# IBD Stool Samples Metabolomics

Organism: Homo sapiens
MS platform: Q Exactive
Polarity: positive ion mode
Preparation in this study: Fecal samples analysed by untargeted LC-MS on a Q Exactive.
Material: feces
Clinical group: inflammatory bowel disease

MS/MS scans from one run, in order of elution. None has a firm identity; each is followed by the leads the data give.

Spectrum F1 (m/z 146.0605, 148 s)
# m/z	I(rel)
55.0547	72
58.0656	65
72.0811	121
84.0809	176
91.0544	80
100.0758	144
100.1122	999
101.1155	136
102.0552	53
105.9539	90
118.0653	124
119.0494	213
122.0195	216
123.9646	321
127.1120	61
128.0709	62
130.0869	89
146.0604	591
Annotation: Tentative composition C9H8NO+. This scan alone may not settle the call. Some main peaks are unassigned, so the spectrum may be mixed.

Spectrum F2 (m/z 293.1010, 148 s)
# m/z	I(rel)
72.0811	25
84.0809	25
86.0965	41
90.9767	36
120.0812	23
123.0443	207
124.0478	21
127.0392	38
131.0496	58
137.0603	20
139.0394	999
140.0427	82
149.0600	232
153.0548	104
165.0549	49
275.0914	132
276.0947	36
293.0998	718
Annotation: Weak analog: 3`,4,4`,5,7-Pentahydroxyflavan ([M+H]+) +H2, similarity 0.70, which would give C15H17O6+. Losses from the precursor: H2O to 275.0914. Small ions: 153.0548 C8H9O3+, 139.0394 C7H7O3+, 123.0443 C7H7O2+.

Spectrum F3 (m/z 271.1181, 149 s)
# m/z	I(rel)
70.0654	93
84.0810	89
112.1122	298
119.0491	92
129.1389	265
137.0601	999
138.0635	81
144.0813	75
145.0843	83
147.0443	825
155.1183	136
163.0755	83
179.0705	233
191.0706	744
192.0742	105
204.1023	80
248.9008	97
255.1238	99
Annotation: Likely formula C13H18O6 ([M+H]+, ion C13H19O6+). This scan alone may not settle the call.
Annotated peaks: 119.0491: C8H7O+ loss of C5H12O5; 137.0601: C8H9O2+ loss of C5H10O4; 147.0443: C9H7O2+ loss of C4H12O4; 163.0755: C10H11O2+ loss of C3H8O4; 179.0705: C10H11O3+ loss of C3H8O3; 191.0706: C11H11O3+ loss of C2H8O3
Candidates for C13H18O6 [M+H]+, with the chance of each: COc1cc(CCC(=O)OCC(O)CO)ccc1O (in silico) 0.09; COc1ccc(CCC(=O)OCC(O)CO)cc1O (in silico) 0.03; COc1cc(CCC(=O)OC(CO)CO)ccc1O (in silico) 0.03; not listed 0.85

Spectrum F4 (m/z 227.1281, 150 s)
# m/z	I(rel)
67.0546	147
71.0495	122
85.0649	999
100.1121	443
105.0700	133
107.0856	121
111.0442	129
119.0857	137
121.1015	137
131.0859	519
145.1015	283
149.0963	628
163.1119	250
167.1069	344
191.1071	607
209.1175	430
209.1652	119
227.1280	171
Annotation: Likely 12-hydroxyjasmonic acid, O=C(O)CC1CCC(=O)C1CC=CCCO (C12H18O4, [M+H]+). Class: Fatty Acyls.
Annotated peaks: 67.0546: C5H7+ loss of C7H12O4; 71.0495: C4H7O+ from *C=CCCO; 85.0649: C5H9O+ from *CC=CCCO; 105.0700: C8H9+ loss of C4H10O4; 107.0856: C8H11+ loss of C4H8O4; 111.0442: C6H7O2+ loss of C6H12O2; 119.0857: C9H11+ loss of C3H8O4; 121.1015: C9H13+ loss of C3H6O4; 131.0859: C10H11+ loss of C2H8O4; 145.1015: C11H13+ loss of CH6O4; 149.0963: C10H13O+ loss of C2H6O3; 163.1119: C11H15O+ loss of CH2O2 + H2O; 167.1069: C10H15O2+ from *C1CCC(=O)C1CC=CCCO; 191.1071: C12H15O2+ loss of 2 H2O; 209.1175: C12H17O3+ loss of H2O; 227.1280: C12H19O4+ (precursor)
Candidates for C12H18O4 [M+H]+, with the chance of each: 12-hydroxyjasmonic acid, O=C(O)CC1CCC(=O)C1CC=CCCO 0.86; 5-[2-(5-acetyloxolan-2-yl)ethyl]oxolan-2-one, CC(=O)C1CCC(CCC2CCC(=O)O2)O1 0.03; not listed 0.11

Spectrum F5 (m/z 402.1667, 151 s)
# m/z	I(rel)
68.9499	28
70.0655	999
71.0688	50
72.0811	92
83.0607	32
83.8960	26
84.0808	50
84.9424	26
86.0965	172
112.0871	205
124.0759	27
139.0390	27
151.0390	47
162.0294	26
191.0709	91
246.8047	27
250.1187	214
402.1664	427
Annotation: Tentative composition C20H24N3O6+. This scan alone may not settle the call.
Annotated peaks: 70.0655: C4H8N+; 72.0811: C4H10N+; 84.0808: C5H10N+; 86.0965: C5H12N+; 112.0871: C5H10N3+; 151.0390: C8H7O3+; 191.0709: C11H11O3+; 250.1187: C12H16N3O3+ loss of C8H8O3; 402.1664: C20H24N3O6+ (precursor)

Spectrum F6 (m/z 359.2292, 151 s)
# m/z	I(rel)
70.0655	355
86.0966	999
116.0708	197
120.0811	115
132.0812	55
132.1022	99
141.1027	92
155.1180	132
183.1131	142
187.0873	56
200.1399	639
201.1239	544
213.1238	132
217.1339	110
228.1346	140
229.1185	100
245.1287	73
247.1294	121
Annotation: [M+H]+ of C16H30N4O5; a weak lead is Asn-Leu-Ile, CCC(C)C(NC(=O)C(CC(C)C)NC(=O)C(N)CC(N)=O)C(=O)O or something close to it. Class: Polypeptides.
Annotated peaks: 70.0655: C4H8N+; 86.0966: C5H12N+; 116.0708: C5H10NO2+; 120.0811: C8H10N+; 132.0812: C9H10N+; 132.1022: C6H14NO2+; 141.1027: C7H13N2O+; 155.1180: C8H15N2O+; 183.1131: C9H15N2O2+ loss of C7H16N2O3; 187.0873: C11H11N2O+ loss of C5H20N2O4; 200.1399: C9H18N3O2+ loss of C7H13NO3; 201.1239: C9H17N2O3+ loss of C7H14N2O2; 213.1238: C10H17N2O3+ loss of C6H14N2O2; 217.1339: C13H17N2O+ loss of C3H14N2O4; 228.1346: C10H18N3O3+ loss of C6H13NO2; 229.1185: C10H17N2O4+ loss of C6H14N2O; 245.1287: C14H17N2O2+ loss of C2H14N2O3; 247.1294: C10H19N2O5+ loss of C6H12N2

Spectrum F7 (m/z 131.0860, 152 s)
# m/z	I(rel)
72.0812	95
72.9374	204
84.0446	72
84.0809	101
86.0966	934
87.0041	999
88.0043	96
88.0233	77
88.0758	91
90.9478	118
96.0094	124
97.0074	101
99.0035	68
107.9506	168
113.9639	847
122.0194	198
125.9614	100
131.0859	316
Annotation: Not annotated.

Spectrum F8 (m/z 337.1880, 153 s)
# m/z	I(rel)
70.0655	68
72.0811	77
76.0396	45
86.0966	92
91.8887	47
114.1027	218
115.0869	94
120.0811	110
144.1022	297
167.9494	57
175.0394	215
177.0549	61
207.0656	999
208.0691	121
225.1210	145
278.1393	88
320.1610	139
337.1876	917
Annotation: Likely Sinapoylagmatine, COc1cc(C=CC(=O)NCCCCN=C(N)N)cc(OC)c1O or a close isomer (C16H24N4O4, [M+H]+). Class: Cinnamic acids and derivatives.
Annotated peaks: 70.0655: C4H8N+; 72.0811: C4H10N+; 76.0396: C2H6NO2+; 86.0966: C5H12N+; 114.1027: C5H12N3+; 115.0869: C5H11N2O+; 120.0811: C8H10N+; 144.1022: C7H14NO2+ loss of C9H11N3O2; 175.0394: C10H7O3+ loss of C6H18N4O; 177.0549: C10H9O3+ loss of C6H16N4O; 207.0656: C11H11O4+ loss of C5H14N4; 278.1393: C15H20NO4+ loss of CH5N3; 320.1610: C16H22N3O4+ loss of NH3; 337.1876: C16H25N4O4+ (precursor)
Candidates for C16H24N4O4 [M+H]+, with the chance of each: Sinapoylagmatine, COc1cc(C=CC(=O)NCCCCN=C(N)N)cc(OC)c1O 0.32; not listed 0.68

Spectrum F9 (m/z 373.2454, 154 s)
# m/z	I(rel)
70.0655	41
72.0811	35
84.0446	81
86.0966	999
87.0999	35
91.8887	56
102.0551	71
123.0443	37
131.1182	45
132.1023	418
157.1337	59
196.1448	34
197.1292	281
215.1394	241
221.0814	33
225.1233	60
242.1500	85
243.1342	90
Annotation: [M+H]+ of C17H32N4O5; a weak lead is Gln-Leu-Ile, CCC(C)C(NC(=O)C(CC(C)C)NC(=O)C(N)CCC(N)=O)C(=O)O or something close to it.
Annotated peaks: 70.0655: C4H8N+; 84.0446: C4H6NO+; 86.0966: C5H12N+; 102.0551: C4H8NO2+; 131.1182: C6H15N2O+; 132.1023: C6H14NO2+; 157.1337: C8H17N2O+; 197.1292: C10H17N2O2+ loss of C7H16N2O3; 215.1394: C10H19N2O3+ loss of C7H14N2O2; 225.1233: C11H17N2O3+ loss of C6H16N2O2; 242.1500: C11H20N3O3+ loss of C6H13NO2; 243.1342: C11H19N2O4+ loss of C6H14N2O

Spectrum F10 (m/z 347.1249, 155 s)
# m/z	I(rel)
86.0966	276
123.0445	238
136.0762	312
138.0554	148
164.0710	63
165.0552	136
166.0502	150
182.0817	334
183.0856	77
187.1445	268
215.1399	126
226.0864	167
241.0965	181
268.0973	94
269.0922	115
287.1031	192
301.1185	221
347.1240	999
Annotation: Tentative composition C17H19N2O6+. This scan alone may not settle the call.
Annotated peaks: 86.0966: C5H12N+; 123.0445: C7H7O2+; 136.0762: C8H10NO+; 138.0554: C7H8NO2+; 164.0710: C9H10NO2+ loss of C8H9NO4; 165.0552: C9H9O3+ loss of C8H10N2O3; 166.0502: C8H8NO3+ loss of C9H11NO3; 182.0817: C9H12NO3+ loss of C8H7NO3; 226.0864: C14H12NO2+ loss of C3H7NO4; 268.0973: C16H14NO3+ loss of CH5NO3; 269.0922: C15H13N2O3+ loss of C2H6O3; 287.1031: C15H15N2O4+ loss of C2H4O2; 301.1185: C16H17N2O4+ loss of CH2O2; 347.1240: C17H19N2O6+ (precursor)

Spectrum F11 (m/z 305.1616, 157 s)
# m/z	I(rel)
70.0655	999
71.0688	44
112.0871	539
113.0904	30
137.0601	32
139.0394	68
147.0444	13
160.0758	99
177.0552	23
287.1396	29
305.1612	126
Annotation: Ranked ion formulas (unconfirmed): C15H21N4O3+ (score 0.41, explains 83%). Small ions: 112.0871 C5H10N3+, 70.0655 C4H8N+. Possible markers: 70.0655 (proline immonium).

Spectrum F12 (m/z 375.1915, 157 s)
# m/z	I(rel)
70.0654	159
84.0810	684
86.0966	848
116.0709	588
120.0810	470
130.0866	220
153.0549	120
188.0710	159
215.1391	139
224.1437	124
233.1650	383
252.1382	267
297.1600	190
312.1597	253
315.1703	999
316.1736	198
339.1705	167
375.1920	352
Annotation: Likely formula C20H26N2O5 ([M+H]+, ion C20H27N2O5+). This scan alone may not settle the call.
Annotated peaks: 70.0654: C4H8N+; 84.0810: C5H10N+; 86.0966: C5H12N+; 116.0709: C5H10NO2+; 120.0810: C8H10N+; 130.0866: C6H12NO2+; 153.0549: C8H9O3+; 188.0710: C11H10NO2+ loss of C9H17NO3; 215.1391: C10H19N2O3+ loss of C10H8O2; 224.1437: C16H18N+ loss of C4H9NO5; 233.1650: C14H21N2O+ loss of C6H6O4; 252.1382: C17H18NO+ loss of C3H9NO4; 297.1600: C18H21N2O2+ loss of C2H6O3; 312.1597: C19H22NO3+ loss of CH5NO2; 315.1703: C18H23N2O3+ loss of C2H4O2; 339.1705: C20H23N2O3+ loss of 2 H2O; 375.1920: C20H27N2O5+ (precursor)

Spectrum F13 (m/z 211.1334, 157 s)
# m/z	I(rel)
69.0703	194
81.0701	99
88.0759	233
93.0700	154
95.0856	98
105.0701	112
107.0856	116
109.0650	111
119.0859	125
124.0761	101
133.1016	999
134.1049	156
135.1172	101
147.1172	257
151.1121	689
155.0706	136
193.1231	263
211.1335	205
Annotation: Likely Jasmonic acid, CCC=CCC1C(=O)CCC1CC(=O)O (C12H18O3, [M+H]+).
Annotated peaks: 69.0703: C5H9+ from *CC=CCC; 81.0701: C6H9+ loss of C6H10O3; 93.0700: C7H9+ loss of C5H10O3; 95.0856: C7H11+ loss of C5H8O3; 105.0701: C8H9+ loss of C4H10O3; 107.0856: C8H11+ loss of C4H8O3; 109.0650: C7H9O+ loss of C5H10O2; 119.0859: C9H11+ loss of C3H8O3; 133.1016: C10H13+ loss of C2H6O3; 135.1172: C10H15+ loss of C2H4O3; 147.1172: C11H15+ loss of CH2O2 + H2O; 151.1121: C10H15O+ from *C1CCC(=O)C1CC=CCC; 155.0706: C8H11O3+ from *CC1C(=O)CCC1CC(=O)O; 193.1231: C12H17O2+ loss of H2O; 211.1335: C12H19O3+ (precursor)
Candidates for C12H18O3 [M+H]+, with the chance of each: Jasmonic acid, CCC=CCC1C(=O)CCC1CC(=O)O 0.79; not listed 0.21

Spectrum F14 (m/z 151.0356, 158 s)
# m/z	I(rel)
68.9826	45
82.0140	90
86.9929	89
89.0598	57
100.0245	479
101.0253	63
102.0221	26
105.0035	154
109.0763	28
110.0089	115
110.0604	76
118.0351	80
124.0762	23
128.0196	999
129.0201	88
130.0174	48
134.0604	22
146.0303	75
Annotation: Probably not a sample metabolite as such: magnesium adduct ion, MgC5H7N2O2+.

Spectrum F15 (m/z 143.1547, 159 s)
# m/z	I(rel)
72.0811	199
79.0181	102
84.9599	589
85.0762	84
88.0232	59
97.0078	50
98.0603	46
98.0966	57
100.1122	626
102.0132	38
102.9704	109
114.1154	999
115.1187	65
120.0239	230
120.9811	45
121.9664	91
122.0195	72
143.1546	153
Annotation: Likely formula C8H18N2 ([M+H]+, ion C8H19N2+).
Annotated peaks: 72.0811: C4H10N+ loss of C4H9N; 85.0762: C4H9N2+ loss of C4H10; 98.0966: C6H12N+ loss of C2H7N; 100.1122: C6H14N+ loss of C2H5N; 143.1546: C8H19N2+ (precursor)

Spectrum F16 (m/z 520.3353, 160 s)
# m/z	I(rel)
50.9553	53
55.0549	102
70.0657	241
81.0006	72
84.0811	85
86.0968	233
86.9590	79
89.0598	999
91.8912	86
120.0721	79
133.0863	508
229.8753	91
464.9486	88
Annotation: Tentative composition C22H50NO12+. Class: Organooxygen compounds.
Annotated peaks: 55.0549: C4H7+; 89.0598: C4H9O2+; 133.0863: C6H13O3+

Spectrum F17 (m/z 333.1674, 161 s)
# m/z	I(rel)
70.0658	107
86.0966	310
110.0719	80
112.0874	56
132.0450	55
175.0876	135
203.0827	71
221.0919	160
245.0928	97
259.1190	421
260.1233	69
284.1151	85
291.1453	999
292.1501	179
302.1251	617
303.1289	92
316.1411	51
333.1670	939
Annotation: Tentative composition C15H21N6O3+. This scan alone may not settle the call.
Annotated peaks: 70.0658: C4H8N+; 86.0966: C5H12N+; 110.0719: C5H8N3+; 112.0874: C5H10N3+; 132.0450: C8H6NO+; 175.0876: C10H11N2O+ loss of C5H10N4O2; 203.0827: C11H11N2O2+ loss of C4H10N4O; 221.0919: C11H13N2O3+ loss of C4H8N4; 245.0928: C13H13N2O3+ loss of C2H8N4; 259.1190: C13H15N4O2+ loss of C2H6N2O; 284.1151: C14H14N5O2+ loss of CH7NO; 291.1453: C14H19N4O3+ loss of CH2N2; 302.1251: C14H16N5O3+ loss of CH5N; 316.1411: C15H18N5O3+ loss of NH3; 333.1670: C15H21N6O3+ (precursor)

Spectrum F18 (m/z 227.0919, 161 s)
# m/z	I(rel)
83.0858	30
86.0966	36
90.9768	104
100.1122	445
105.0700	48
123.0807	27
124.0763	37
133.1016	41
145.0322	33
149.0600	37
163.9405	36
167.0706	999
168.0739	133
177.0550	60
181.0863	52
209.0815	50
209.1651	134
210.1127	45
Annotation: Tentative composition C11H15O5+.
Annotated peaks: 105.0700: C8H9+ loss of C3H6O5; 167.0706: C9H11O3+ loss of C2H4O2; 177.0550: C10H9O3+ loss of CH6O2; 181.0863: C10H13O3+ loss of CH2O2; 209.0815: C11H13O4+ loss of H2O

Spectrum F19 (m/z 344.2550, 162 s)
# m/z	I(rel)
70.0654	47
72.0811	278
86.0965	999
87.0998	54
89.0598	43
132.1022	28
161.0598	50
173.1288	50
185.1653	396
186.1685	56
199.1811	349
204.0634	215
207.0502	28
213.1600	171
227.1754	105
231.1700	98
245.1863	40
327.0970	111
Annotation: [M+H]+ of C17H33N3O4; a weak lead is Val-Leu-Ile, CCC(C)C(NC(=O)C(CC(C)C)NC(=O)C(N)C(C)C)C(=O)O or something close to it. Class: Polypeptides.
Annotated peaks: 70.0654: C4H8N+; 72.0811: C4H10N+; 86.0965: C5H12N+; 161.0598: C10H9O2+ loss of C7H25N3O2; 173.1288: C8H17N2O2+ loss of C9H17NO2; 185.1653: C10H21N2O+ loss of C7H13NO3; 199.1811: C11H23N2O+ loss of C6H11NO3; 213.1600: C11H21N2O2+ loss of C6H13NO2; 227.1754: C12H23N2O2+ loss of C5H11NO2; 231.1700: C11H23N2O3+ loss of C6H11NO

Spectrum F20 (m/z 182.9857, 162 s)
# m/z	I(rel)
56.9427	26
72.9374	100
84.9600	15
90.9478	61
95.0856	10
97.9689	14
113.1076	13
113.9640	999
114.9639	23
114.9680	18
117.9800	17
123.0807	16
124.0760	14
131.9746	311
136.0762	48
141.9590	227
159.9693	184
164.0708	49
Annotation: Likely inorganic or metal-containing ion.

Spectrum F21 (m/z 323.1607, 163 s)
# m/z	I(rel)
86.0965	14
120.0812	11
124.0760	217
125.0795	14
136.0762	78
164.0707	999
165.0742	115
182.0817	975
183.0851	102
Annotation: Tentative composition C16H23N2O5+.
Annotated peaks: 124.0760: C7H10NO+ loss of C9H13NO4; 136.0762: C8H10NO+ loss of C8H13NO4; 164.0707: C9H10NO2+ loss of C7H13NO3; 182.0817: C9H12NO3+ loss of C7H11NO2

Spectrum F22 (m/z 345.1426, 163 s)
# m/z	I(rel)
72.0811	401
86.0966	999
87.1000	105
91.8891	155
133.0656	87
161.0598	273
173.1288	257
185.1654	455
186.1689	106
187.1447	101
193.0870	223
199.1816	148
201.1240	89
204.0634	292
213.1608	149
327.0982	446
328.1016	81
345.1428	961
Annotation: Tentative composition C16H22N2NaO5+. This ion alone may not settle the call.
Annotated peaks: 72.0811: C4H10N+; 86.0966: C5H12N+; 133.0656: C9H9O+; 161.0598: C10H9O2+ loss of C6H13N2NaO3; 173.1288: C8H17N2O2+ loss of C8H5NaO3; 187.1447: C9H19N2O2+ loss of C7H3NaO3; 193.0870: C11H13O3+ loss of C5H9N2NaO2; 201.1240: C9H17N2O3+ loss of C7H5NaO2; 204.0634: C9H11NNaO3+ loss of C7H11NO2; 345.1428: C16H22N2NaO5+ (precursor)

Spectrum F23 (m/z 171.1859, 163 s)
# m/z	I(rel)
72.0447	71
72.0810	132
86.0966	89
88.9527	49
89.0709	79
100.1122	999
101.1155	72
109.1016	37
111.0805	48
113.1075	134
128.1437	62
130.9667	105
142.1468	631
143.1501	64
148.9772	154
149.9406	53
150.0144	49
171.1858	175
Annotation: Likely formula C10H22N2 ([M+H]+, ion C10H23N2+).
Annotated peaks: 72.0810: C4H10N+ loss of C6H13N; 86.0966: C5H12N+ loss of C5H11N; 100.1122: C6H14N+ loss of C4H9N; 113.1075: C6H13N2+ loss of C4H10; 128.1437: C8H18N+ loss of C2H5N; 171.1858: C10H23N2+ (precursor)
Candidates for C10H22N2 [M+H]+, with the chance of each: N,N,N',N'-tetraethylethene-1,2-diamine, CCN(C=CN(CC)CC)CC 0.17; not listed 0.83

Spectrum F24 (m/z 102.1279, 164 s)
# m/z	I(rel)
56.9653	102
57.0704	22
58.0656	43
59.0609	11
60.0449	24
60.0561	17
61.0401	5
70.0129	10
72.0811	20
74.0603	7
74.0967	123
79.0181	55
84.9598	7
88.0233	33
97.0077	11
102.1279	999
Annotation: Tentatively Triethylamine, CCN(CC)CC (C6H15N, [M+H]+).

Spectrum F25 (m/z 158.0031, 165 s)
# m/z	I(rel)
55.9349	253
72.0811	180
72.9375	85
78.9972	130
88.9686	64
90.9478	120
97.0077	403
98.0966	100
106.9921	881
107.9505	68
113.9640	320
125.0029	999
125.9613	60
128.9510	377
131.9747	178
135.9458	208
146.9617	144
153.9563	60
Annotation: Unknown.
